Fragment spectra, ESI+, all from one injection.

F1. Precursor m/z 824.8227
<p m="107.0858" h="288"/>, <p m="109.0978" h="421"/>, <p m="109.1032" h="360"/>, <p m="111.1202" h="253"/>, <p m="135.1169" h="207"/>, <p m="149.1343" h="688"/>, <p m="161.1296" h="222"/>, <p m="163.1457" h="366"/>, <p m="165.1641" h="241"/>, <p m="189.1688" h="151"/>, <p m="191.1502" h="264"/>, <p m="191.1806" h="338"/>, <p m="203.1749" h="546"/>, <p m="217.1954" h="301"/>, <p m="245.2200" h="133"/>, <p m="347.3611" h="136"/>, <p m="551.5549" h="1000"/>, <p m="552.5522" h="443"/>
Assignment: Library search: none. Formula: undetermined. Fragments with one fitting formula: 165.1641 C12H21+, 107.0858 C8H11+. Eluted at 10.6 min. CE 20.

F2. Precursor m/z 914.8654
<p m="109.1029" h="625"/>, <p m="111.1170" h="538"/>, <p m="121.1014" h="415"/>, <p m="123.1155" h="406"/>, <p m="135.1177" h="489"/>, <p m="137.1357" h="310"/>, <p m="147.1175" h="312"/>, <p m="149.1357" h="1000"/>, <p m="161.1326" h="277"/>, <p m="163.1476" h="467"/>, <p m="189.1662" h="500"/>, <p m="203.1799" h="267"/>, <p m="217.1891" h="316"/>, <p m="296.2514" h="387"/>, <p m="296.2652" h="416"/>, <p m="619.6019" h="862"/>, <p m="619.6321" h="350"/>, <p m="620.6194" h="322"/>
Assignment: Best ion formula, uncertain: C63H112NO2+. A better scan would help confirm this. Eluted at 10.6 min. CE 20.

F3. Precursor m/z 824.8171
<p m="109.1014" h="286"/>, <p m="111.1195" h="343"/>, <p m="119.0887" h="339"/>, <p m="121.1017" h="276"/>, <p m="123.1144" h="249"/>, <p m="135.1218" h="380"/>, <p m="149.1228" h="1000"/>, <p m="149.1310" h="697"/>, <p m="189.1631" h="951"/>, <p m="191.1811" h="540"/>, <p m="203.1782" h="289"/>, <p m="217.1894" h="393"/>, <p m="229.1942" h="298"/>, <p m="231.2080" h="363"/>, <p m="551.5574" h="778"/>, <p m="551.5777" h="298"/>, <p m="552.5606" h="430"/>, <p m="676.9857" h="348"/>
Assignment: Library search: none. Formula: undetermined. Fragments with one fitting formula: 109.1014 C8H13+. Eluted at 10.6 min. CE 20.

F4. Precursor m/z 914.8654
<p m="109.1026" h="550"/> "C8H13+", <p m="111.1178" h="279"/> "C8H15+", <p m="121.1024" h="474"/>, <p m="135.1181" h="370"/>, <p m="149.1325" h="823"/> "C11H17+", <p m="161.1317" h="367"/>, <p m="163.1493" h="480"/> "C12H19+", <p m="175.1480" h="221"/> "C13H19+", <p m="189.1633" h="492"/> "C14H21+", <p m="203.1829" h="251"/>, <p m="217.1999" h="282"/>, <p m="255.1972" h="268"/>, <p m="296.2607" h="1000"/> "C18H34NO2+", <p m="367.3202" h="356"/>, <p m="415.4319" h="226"/> "C30H55+", <p m="619.6058" h="548"/> "C44H77N+•", <p m="619.6251" h="268"/>, <p m="620.6241" h="349"/> "C45H80+•"
Assignment: Best ion formula, uncertain: C63H112NO2+. A better scan would help confirm this. Confidence 0.72. Eluted at 10.6 min. CE 20.

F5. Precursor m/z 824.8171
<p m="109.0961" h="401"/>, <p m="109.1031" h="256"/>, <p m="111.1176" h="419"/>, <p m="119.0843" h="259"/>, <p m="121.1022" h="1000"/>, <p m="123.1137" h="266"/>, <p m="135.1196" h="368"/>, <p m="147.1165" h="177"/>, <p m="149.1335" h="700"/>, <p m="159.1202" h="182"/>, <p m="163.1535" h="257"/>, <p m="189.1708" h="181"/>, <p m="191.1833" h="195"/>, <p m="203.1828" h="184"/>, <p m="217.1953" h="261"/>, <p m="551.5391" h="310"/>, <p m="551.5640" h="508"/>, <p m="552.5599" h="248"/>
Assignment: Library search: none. Formula: undetermined. Fragments with one fitting formula: 149.1335 C11H17+, 111.1176 C8H15+. Eluted at 10.6 min. CE 20.

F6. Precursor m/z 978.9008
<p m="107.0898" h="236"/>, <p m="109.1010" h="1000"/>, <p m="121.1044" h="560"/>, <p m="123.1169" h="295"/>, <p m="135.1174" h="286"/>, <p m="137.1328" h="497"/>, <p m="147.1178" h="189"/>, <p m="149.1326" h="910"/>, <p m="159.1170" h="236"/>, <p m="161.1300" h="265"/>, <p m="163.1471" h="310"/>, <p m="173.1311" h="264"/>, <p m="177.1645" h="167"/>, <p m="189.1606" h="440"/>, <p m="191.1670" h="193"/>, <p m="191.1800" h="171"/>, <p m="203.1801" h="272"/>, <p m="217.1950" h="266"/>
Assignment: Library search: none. Formula: undetermined. Fragments with one fitting formula: 159.1170 C12H15+, 149.1326 C11H17+, 147.1178 C11H15+, 137.1328 C10H17+, 123.1169 C9H15+, 109.1010 C8H13+. Eluted at 10.7 min. CE 20.

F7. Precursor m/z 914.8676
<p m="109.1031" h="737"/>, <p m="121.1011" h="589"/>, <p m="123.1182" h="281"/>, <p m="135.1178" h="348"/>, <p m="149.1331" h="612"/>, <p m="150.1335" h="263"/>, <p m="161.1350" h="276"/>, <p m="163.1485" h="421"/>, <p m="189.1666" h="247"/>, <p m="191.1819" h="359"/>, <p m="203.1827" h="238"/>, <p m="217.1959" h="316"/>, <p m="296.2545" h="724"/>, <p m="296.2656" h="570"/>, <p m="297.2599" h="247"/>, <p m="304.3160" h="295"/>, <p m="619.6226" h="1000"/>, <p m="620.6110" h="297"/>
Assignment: Best ion formula, uncertain: C63H112NO2+. A better scan would help confirm this. Much of the strong signal is not assigned to this ion. Eluted at 10.7 min. CE 20.

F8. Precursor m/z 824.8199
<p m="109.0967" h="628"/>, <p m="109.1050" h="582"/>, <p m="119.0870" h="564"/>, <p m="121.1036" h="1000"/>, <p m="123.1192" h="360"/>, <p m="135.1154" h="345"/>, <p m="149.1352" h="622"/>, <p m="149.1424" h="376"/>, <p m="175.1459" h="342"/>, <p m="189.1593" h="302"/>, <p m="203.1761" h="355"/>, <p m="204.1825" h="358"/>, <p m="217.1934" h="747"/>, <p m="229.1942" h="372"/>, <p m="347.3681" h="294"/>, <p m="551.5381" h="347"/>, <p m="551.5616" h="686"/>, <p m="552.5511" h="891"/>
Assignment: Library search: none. Formula: undetermined. Fragments with one fitting formula: 119.0870 C9H11+. Eluted at 10.7 min. CE 20.

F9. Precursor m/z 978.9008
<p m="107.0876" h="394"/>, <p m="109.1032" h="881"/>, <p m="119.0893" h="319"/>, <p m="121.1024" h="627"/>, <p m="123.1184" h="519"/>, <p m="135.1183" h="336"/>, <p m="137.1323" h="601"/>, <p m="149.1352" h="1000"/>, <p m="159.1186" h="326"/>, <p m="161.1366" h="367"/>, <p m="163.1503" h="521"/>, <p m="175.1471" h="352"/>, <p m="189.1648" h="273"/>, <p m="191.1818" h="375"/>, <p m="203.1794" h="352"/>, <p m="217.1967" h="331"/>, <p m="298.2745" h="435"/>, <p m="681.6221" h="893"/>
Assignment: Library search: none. Formula: undetermined. Fragments with one fitting formula: 159.1186 C12H15+, 123.1184 C9H15+. Eluted at 10.7 min. CE 20.

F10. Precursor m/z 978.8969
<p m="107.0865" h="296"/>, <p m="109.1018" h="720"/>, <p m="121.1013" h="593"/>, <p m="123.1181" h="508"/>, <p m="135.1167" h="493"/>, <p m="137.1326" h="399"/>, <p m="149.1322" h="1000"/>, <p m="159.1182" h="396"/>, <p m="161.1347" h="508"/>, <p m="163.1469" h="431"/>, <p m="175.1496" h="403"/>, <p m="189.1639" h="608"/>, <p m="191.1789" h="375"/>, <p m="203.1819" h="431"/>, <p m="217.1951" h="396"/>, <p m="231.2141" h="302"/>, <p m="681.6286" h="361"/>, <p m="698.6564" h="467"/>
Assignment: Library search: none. Formula: undetermined. Fragments with one fitting formula: 159.1182 C12H15+, 137.1326 C10H17+, 123.1181 C9H15+, 109.1018 C8H13+, 107.0865 C8H11+. Eluted at 10.7 min. CE 20.

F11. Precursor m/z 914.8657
<p m="107.0834" h="327"/>, <p m="109.1026" h="511"/> "C8H13+", <p m="111.1171" h="401"/> "C8H15+", <p m="121.0958" h="207"/>, <p m="121.1018" h="668"/>, <p m="123.1198" h="319"/>, <p m="135.1183" h="234"/>, <p m="149.1337" h="1000"/> "C11H17+", <p m="161.1295" h="181"/>, <p m="163.1503" h="330"/>, <p m="177.1638" h="395"/> "C13H21+", <p m="191.1875" h="253"/>, <p m="203.1759" h="187"/>, <p m="217.1971" h="339"/> "C16H25+", <p m="296.2611" h="777"/> "C18H34NO2+", <p m="297.2580" h="318"/> "C22H33+", <p m="619.6143" h="459"/>, <p m="620.6229" h="399"/>
Assignment: Best ion formula, uncertain: C63H112NO2+. A better scan would help confirm this. Confidence 0.72. Eluted at 10.7 min. CE 20.

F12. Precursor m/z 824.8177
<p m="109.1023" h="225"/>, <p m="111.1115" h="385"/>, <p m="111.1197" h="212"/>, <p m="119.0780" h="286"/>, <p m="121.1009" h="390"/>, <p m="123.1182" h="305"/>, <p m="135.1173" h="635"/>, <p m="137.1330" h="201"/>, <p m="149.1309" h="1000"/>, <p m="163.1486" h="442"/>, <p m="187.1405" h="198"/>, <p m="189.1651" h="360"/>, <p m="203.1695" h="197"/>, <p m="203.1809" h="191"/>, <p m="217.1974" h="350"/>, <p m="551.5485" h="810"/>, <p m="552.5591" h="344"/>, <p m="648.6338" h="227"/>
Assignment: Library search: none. Formula: undetermined. Fragments with one fitting formula: 163.1486 C12H19+, 137.1330 C10H17+, 123.1182 C9H15+, 109.1023 C8H13+. Eluted at 10.7 min. CE 20.

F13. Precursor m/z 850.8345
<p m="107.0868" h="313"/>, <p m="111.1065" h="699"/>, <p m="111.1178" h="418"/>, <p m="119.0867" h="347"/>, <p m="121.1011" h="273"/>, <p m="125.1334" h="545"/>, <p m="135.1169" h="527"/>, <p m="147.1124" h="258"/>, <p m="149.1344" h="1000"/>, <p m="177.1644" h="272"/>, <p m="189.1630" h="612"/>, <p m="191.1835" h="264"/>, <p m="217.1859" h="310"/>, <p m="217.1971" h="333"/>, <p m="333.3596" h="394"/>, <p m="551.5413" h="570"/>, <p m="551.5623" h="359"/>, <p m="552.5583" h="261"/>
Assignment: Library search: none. Formula: undetermined. Fragments with one fitting formula: 147.1124 C6H15N2O2+, 125.1334 C9H17+, 119.0867 C9H11+, 111.1178 C8H15+, 107.0868 C8H11+. Eluted at 10.7 min. CE 20.

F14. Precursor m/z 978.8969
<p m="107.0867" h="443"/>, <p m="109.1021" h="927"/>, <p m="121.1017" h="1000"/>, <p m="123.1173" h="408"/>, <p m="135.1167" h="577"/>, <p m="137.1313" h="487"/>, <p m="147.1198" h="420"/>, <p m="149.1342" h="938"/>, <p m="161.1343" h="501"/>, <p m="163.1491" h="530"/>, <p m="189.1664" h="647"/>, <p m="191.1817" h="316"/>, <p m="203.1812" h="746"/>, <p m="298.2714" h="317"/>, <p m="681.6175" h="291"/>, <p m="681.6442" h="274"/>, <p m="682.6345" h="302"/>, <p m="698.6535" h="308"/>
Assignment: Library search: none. Formula: undetermined. Fragments with one fitting formula: 163.1491 C12H19+, 161.1343 C12H17+, 149.1342 C11H17+, 123.1173 C9H15+, 109.1021 C8H13+, 107.0867 C8H11+. Eluted at 10.7 min. CE 20.

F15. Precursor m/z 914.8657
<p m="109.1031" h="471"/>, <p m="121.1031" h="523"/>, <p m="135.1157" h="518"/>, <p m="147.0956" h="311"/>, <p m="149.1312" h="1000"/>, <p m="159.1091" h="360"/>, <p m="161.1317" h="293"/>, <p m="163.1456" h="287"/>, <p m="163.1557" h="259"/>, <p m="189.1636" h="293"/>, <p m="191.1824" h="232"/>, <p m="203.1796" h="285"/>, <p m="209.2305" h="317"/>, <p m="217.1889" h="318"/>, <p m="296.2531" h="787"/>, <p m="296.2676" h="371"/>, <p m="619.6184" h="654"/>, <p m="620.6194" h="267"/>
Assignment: Best ion formula, uncertain: C63H112NO2+. Eluted at 10.7 min. CE 20.

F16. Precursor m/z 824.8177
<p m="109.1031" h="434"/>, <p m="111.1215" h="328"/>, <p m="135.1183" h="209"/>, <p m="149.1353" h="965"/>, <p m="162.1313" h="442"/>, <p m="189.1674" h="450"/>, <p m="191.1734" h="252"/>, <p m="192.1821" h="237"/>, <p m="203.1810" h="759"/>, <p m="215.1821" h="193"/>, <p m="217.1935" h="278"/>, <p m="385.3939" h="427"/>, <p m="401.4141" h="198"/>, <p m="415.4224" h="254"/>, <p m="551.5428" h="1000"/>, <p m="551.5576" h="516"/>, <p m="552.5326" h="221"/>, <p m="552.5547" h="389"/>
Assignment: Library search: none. Formula: undetermined. Eluted at 10.7 min. CE 20.

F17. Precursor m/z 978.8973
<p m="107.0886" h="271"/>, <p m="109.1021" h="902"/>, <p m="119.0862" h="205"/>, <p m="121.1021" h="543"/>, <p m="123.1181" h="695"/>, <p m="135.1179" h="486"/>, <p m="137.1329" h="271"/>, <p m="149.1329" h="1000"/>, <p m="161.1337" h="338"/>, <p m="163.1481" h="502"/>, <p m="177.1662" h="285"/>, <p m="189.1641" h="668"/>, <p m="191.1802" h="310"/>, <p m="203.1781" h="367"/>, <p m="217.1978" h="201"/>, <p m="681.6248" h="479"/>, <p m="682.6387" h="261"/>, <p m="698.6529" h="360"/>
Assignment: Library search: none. Formula: undetermined. Fragments with one fitting formula: 161.1337 C12H17+, 149.1329 C11H17+, 137.1329 C10H17+, 123.1181 C9H15+, 119.0862 C9H11+, 109.1021 C8H13+. Eluted at 10.7 min. CE 20.

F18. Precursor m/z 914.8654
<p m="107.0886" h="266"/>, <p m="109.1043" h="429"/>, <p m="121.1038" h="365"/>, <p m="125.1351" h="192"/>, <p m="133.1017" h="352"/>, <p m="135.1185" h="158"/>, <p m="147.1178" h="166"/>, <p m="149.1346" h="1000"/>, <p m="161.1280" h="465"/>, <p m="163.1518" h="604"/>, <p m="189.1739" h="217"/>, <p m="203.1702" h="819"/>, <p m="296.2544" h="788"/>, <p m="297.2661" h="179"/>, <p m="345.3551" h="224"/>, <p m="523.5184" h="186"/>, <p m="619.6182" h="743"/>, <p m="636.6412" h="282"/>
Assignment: Best ion formula, uncertain: C63H112NO2+. A better scan would help confirm this. Much of the strong signal is not assigned to this ion. Eluted at 10.7 min. CE 20.

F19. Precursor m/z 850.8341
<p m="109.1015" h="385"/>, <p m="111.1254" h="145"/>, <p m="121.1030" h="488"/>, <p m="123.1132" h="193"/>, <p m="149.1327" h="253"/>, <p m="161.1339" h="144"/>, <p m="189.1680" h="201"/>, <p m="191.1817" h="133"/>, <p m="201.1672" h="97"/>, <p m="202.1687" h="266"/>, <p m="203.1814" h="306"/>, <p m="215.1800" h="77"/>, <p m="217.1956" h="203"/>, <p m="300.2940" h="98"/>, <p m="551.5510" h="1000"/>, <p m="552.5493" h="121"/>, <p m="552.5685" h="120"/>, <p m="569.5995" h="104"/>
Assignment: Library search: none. Formula: undetermined. Fragments with one fitting formula: 161.1339 C12H17+, 149.1327 C11H17+, 109.1015 C8H13+. Eluted at 10.7 min. CE 20.

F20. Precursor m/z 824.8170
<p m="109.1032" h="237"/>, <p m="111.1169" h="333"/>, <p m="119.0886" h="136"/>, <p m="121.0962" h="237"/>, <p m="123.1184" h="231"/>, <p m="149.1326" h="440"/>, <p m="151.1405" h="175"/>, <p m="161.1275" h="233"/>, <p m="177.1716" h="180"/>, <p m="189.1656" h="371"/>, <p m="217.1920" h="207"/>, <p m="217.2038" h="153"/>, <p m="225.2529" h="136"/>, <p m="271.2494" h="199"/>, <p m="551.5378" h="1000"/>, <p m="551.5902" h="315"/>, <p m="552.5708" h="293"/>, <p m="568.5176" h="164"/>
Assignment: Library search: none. Formula: undetermined. Fragments with one fitting formula: 149.1326 C11H17+, 123.1184 C9H15+, 111.1169 C8H15+. Eluted at 10.7 min. CE 20.

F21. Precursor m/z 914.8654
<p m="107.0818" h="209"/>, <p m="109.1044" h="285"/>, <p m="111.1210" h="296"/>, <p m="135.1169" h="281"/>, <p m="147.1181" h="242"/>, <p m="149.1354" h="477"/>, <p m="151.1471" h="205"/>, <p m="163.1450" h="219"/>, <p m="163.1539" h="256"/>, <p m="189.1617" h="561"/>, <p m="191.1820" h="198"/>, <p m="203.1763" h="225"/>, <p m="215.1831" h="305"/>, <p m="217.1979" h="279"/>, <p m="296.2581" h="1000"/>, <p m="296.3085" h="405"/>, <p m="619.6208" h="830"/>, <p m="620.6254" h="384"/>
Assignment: Best ion formula, uncertain: C63H112NO2+. Eluted at 10.7 min. CE 20.

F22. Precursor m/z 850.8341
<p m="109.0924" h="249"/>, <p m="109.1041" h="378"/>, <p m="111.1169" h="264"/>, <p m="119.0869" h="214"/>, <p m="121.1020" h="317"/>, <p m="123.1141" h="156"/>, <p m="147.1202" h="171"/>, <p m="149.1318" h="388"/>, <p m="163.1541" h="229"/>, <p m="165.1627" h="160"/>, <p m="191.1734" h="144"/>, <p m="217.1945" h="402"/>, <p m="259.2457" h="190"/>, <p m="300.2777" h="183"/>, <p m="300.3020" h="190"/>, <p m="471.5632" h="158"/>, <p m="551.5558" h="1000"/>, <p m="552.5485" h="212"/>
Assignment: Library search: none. Formula: undetermined. Fragments with one fitting formula: 119.0869 C9H11+, 111.1169 C8H15+. Eluted at 10.7 min. CE 20.

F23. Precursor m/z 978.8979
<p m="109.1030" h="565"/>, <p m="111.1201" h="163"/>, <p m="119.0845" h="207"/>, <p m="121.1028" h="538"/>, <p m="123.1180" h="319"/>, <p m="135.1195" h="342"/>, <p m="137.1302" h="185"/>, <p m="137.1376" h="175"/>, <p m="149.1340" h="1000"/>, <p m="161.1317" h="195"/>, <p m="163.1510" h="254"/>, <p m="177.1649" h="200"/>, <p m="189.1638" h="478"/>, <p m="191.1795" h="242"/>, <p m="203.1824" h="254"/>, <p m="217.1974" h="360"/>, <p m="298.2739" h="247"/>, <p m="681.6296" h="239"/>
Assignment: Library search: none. Formula: undetermined. Fragments with one fitting formula: 149.1340 C11H17+, 123.1180 C9H15+. Eluted at 10.7 min. CE 20.

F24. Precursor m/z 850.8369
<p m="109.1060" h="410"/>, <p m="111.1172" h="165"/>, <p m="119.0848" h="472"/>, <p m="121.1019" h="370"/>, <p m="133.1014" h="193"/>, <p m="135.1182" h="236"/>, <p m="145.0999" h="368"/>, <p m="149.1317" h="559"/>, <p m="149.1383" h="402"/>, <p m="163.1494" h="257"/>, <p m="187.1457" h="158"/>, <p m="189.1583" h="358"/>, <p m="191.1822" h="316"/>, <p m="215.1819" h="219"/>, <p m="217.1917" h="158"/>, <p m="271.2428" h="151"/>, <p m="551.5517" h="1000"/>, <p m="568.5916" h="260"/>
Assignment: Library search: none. Formula: undetermined. Fragments with one fitting formula: 163.1494 C12H19+, 133.1014 C10H13+, 111.1172 C8H15+. Eluted at 10.7 min. CE 20.

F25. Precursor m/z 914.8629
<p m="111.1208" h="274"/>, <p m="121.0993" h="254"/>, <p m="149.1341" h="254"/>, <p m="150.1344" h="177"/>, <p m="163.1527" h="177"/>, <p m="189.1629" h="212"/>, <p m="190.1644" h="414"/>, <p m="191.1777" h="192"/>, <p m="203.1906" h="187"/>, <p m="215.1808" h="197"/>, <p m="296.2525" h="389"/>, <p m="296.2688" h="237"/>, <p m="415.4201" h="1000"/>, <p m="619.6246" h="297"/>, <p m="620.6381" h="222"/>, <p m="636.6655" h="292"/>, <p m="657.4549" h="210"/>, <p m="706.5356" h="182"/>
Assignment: Best ion formula, uncertain: C63H112NO2+. A better scan would help confirm this. Eluted at 10.7 min. CE 20.

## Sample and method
Listed for the study as a whole: Arabidopsis thaliana, Oryza sativa, Solanum melongena, blank sample
Instrument: Waters XEVO-G2QTOF
Data set: A lipidome atlas in MS-DIAL 4 (Plants study)
